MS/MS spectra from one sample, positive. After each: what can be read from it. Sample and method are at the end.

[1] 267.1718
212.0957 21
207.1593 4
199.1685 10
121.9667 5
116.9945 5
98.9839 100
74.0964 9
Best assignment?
By mass alone: 74.0964 C4H12N+. RT = 881 s

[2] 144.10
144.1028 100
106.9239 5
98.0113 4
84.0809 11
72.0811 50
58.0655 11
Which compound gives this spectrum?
By mass alone: 72.0811 C4H10N+. RT = 897 s

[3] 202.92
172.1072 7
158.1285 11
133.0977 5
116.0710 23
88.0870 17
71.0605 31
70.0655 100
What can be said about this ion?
Unknown. RT = 984 s

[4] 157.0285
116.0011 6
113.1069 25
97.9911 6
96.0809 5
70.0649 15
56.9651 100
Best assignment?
Unassigned. RT = 1097 s

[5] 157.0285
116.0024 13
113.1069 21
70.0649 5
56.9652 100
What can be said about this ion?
No annotation. RT = 1128 s

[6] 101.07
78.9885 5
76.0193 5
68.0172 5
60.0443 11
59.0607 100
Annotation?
By mass alone: 60.0443 C2H6NO+, 59.0607 C2H7N2+. RT = 1384 s

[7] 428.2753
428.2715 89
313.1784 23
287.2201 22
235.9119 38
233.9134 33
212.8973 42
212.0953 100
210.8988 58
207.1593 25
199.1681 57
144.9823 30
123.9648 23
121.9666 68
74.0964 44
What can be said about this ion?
By mass alone: 74.0964 C4H12N+. RT = 1391 s

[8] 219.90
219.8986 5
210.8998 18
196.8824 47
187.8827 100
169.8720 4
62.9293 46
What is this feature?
Reads as inorganic or metal-containing ion. RT = 1391 s

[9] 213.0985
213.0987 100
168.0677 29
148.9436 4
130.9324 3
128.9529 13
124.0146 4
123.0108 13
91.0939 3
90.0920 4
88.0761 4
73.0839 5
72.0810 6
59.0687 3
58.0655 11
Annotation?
Composition C7H18NO4S+; not identified further. The selected precursor is its M+1 isotope peak. RT = 1393 s

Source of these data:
Organism or sample type: Homo sapiens
MS platform: Q Exactive
Preparation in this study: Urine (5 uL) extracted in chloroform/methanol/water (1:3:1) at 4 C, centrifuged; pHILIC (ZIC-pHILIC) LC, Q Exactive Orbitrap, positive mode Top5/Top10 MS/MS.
Method: pHILIC, Q Exactive, positive mode MS/MS
Material: urine
Extract: chloroform/methanol/water (1:3:1)
Smoking: ExSmoker
Clinical group: resistant hypertension patients
Project: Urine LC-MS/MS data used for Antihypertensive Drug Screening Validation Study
